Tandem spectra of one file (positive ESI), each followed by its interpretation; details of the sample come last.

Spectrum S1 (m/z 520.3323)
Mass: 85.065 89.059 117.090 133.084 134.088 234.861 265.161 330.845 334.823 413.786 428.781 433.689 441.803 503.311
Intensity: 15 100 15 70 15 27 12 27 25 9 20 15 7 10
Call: Ion formula C22H50NO12+; adduct and structure open. This scan alone may not settle the call. Much of the strong signal is not assigned to this ion. Elutes at 15.3 min.

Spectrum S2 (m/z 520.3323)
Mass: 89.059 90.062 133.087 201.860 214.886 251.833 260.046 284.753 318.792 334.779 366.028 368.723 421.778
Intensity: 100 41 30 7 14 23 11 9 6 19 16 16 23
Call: [M+NH4]+ of C22H46O12, probably undecaethylene glycol, OCCOCCOCCOCCOCCOCCOCCOCCOCCOCCOCCO. Much of the strong signal is not assigned to this ion. Elutes at 15.3 min.

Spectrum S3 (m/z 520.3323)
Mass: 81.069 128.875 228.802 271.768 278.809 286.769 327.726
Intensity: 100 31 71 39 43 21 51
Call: Ion formula C22H50NO12+; adduct and structure open. This scan alone may not settle the call. Much of the strong signal is not assigned to this ion. Elutes at 15.3 min.

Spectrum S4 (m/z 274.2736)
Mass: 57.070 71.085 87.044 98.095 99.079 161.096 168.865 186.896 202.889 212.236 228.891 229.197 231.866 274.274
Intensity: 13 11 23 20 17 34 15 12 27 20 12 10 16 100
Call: Best ion formula, uncertain: C16H36NO2+. Elutes at 15.3 min.

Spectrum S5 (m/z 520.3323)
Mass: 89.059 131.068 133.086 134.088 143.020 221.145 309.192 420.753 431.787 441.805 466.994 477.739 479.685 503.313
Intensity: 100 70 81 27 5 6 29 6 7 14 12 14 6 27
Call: Ion formula C22H50NO12+; adduct and structure open. This scan alone may not settle the call. Elutes at 15.3 min.

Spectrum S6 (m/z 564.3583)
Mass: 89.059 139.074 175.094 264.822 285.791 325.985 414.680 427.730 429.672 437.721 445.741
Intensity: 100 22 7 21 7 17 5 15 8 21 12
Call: [M+NH4]+ of C24H50O13, probably dodecaethylene glycol, OCCOCCOCCOCCOCCOCCOCCOCCOCCOCCOCCOCCO. Elutes at 15.3 min.

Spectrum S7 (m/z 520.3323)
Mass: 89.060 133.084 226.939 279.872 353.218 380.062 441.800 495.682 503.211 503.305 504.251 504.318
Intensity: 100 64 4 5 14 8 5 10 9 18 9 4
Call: [M+NH4]+ of C22H46O12, probably undecaethylene glycol, OCCOCCOCCOCCOCCOCCOCCOCCOCCOCCOCCO. Class: Organooxygen compounds. This scan alone may not settle the call. Elutes at 15.3 min.
Possible structures for C22H46O12 [M+NH4]+ (probability): undecaethylene glycol, OCCOCCOCCOCCOCCOCCOCCOCCOCCOCCOCCO (81%); CCOC(O)COCCOCCOCCOCCOCCOCCOCCOCCOCCO (3%); none of these (16%)
Peak assignments: 89.060 C4H9O2+ (piece *CCOCCO); 503.305 C22H47O12+ (loss of NH3)

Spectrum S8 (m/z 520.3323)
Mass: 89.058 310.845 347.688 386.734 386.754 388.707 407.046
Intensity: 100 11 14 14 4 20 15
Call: Best ion formula, uncertain: C22H50NO12+. Elutes at 15.3 min.

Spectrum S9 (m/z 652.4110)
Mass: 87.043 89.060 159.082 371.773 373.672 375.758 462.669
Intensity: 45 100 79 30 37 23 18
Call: [M+NH4]+ of C28H58O15, probably HO-PEG14-OH, OCCOCCOCCOCCOCCOCCOCCOCCOCCOCCOCCOCCOCCOCCO. Elutes at 15.3 min.

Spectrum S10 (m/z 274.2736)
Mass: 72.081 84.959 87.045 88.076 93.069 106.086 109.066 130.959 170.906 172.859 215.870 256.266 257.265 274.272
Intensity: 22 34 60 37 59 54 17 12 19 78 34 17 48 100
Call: Ion formula C16H36NO2+; adduct and structure open. Elutes at 15.3 min.

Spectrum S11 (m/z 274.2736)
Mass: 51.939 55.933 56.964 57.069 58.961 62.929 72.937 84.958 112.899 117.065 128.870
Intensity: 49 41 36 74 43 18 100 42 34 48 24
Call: Best ion formula, uncertain: C16H36NO2+. Much of the strong signal is not assigned to this ion. Elutes at 15.3 min.

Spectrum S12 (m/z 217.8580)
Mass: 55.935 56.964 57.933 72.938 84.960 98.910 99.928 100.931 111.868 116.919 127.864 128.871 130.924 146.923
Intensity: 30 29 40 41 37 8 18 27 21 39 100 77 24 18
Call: Reads as inorganic or metal-containing ion. Elutes at 15.3 min.

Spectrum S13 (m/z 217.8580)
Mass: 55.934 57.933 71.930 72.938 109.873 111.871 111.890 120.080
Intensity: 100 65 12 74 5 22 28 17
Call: Reads as inorganic or metal-containing ion. Elutes at 15.3 min.

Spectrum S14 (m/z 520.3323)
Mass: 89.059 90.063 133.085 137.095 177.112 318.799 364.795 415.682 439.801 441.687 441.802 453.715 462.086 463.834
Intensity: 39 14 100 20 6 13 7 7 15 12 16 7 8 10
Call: [M+NH4]+ of C22H46O12, probably undecaethylene glycol, OCCOCCOCCOCCOCCOCCOCCOCCOCCOCCOCCO. Class: Organooxygen compounds. Elutes at 15.4 min.
Possible structures for C22H46O12 [M+NH4]+ (probability): undecaethylene glycol, OCCOCCOCCOCCOCCOCCOCCOCCOCCOCCOCCO (86%); CCOC(O)COCCOCCOCCOCCOCCOCCOCCOCCOCCO (4%); none of these (10%)
Peak assignments: 89.059 C4H9O2+ (piece *CCOCCO); 133.085 C6H13O3+ (piece *CCOCCOCCO); 137.095 C9H13O+; 177.112 C8H17O4+ (piece *CCOCCOCCOCCO)

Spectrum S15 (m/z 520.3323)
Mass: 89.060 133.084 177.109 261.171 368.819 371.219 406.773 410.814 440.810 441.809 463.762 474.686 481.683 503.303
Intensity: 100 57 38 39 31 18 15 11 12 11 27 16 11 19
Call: [M+NH4]+ of C22H46O12, probably undecaethylene glycol, OCCOCCOCCOCCOCCOCCOCCOCCOCCOCCOCCO. Much of the strong signal is not assigned to this ion. Elutes at 15.4 min.

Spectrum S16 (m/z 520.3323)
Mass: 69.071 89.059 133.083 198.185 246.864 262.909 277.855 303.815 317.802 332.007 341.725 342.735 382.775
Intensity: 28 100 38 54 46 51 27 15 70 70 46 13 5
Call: Best ion formula, uncertain: C22H50NO12+. Much of the strong signal is not assigned to this ion. Elutes at 15.4 min.

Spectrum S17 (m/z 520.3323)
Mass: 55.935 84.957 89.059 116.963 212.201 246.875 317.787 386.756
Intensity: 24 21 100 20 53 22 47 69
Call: Best ion formula, uncertain: C22H50NO12+. Much of the strong signal is not assigned to this ion. Elutes at 15.4 min.

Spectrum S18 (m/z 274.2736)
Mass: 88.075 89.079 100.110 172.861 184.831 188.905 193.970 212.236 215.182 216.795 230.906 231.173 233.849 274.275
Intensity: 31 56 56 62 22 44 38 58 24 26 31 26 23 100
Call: Best ion formula, uncertain: C16H36NO2+. Much of the strong signal is not assigned to this ion. Elutes at 15.4 min.

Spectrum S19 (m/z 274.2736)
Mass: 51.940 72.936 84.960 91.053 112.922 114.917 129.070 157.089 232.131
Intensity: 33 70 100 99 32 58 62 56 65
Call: Best ion formula, uncertain: C16H36NO2+. Much of the strong signal is not assigned to this ion. Elutes at 15.4 min.

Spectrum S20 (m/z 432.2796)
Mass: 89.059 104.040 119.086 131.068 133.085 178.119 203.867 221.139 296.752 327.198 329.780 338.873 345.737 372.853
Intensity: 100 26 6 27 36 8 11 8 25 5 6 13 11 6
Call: Best ion formula, uncertain: C18H42NO10+. This scan alone may not settle the call. Elutes at 15.4 min.

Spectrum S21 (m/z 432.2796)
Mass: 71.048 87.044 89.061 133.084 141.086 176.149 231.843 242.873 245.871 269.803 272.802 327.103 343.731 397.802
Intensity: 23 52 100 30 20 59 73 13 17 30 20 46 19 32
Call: Best ion formula, uncertain: C18H42NO10+. This scan alone may not settle the call. Much of the strong signal is not assigned to this ion. Elutes at 15.4 min.

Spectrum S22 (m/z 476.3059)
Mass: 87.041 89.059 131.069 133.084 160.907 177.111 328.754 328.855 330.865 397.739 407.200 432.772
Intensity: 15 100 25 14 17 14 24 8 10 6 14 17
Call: [M+NH4]+ of C20H42O11, probably decaethylene glycol, OCCOCCOCCOCCOCCOCCOCCOCCOCCOCCO. Elutes at 15.4 min.
Possible structures for C20H42O11 [M+NH4]+ (probability): decaethylene glycol, OCCOCCOCCOCCOCCOCCOCCOCCOCCOCCO (87%); none of these (13%)
Peak assignments: 89.059 C4H9O2+ (piece *CCOCCO); 131.069 C6H11O3+

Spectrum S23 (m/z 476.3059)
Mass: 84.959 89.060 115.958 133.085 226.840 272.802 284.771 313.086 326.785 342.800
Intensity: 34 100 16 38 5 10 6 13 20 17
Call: [M+NH4]+ of C20H42O11, probably decaethylene glycol, OCCOCCOCCOCCOCCOCCOCCOCCOCCOCCO. Class: Organooxygen compounds. Elutes at 15.4 min.
Possible structures for C20H42O11 [M+NH4]+ (probability): decaethylene glycol, OCCOCCOCCOCCOCCOCCOCCOCCOCCOCCO (83%); none of these (17%)
Peak assignments: 89.060 C4H9O2+ (piece *CCOCCO); 133.085 C6H13O3+ (piece *CCOCCOCCO)

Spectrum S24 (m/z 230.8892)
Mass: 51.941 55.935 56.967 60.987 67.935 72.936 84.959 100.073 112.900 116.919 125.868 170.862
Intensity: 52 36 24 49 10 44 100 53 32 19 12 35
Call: Reads as inorganic or metal-containing ion. Elutes at 15.4 min.

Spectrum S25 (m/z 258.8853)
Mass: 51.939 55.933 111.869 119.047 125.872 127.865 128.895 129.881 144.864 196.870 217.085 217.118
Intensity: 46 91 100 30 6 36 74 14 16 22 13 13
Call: Reads as inorganic or metal-containing ion. Elutes at 15.4 min.

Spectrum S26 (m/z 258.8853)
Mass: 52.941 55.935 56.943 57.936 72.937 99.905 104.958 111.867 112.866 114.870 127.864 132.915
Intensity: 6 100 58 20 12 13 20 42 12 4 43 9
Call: Reads as inorganic or metal-containing ion. Elutes at 15.4 min.

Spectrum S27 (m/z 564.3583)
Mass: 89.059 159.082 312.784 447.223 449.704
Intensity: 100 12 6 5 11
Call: [M+NH4]+ of C24H50O13, probably dodecaethylene glycol, OCCOCCOCCOCCOCCOCCOCCOCCOCCOCCOCCOCCO. Elutes at 15.4 min.
Possible structures for C24H50O13 [M+NH4]+ (probability): dodecaethylene glycol, OCCOCCOCCOCCOCCOCCOCCOCCOCCOCCOCCOCCO (75%); none of these (25%)
Peak assignments: 89.059 C4H9O2+ (piece *CCOCCO)

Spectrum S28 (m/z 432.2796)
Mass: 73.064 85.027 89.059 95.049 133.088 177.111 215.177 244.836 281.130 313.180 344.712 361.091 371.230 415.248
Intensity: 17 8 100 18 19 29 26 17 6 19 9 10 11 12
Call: Best ion formula, uncertain: C18H42NO10+. This scan alone may not settle the call. Elutes at 15.4 min.
Peak assignments: 73.064 C4H9O+; 89.059 C4H9O2+; 95.049 C6H7O+; 133.088 C9H11N+•; 177.111 C8H17O4+

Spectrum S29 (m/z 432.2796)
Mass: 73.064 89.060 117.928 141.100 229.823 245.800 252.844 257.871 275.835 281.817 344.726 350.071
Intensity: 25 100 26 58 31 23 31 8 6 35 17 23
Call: Best ion formula, uncertain: C18H42NO10+. This scan alone may not settle the call. Much of the strong signal is not assigned to this ion. Elutes at 15.4 min.

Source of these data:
Source: Tunicata
Mass spectrometer: 6545 Q-TOF LC/MS
Study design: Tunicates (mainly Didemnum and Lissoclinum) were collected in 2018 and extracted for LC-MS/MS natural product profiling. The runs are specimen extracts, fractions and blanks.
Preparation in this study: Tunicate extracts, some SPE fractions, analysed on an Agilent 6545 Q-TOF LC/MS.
Material: tunicate
Method: Agilent 6545 Q-TOF LC/MS
Dataset: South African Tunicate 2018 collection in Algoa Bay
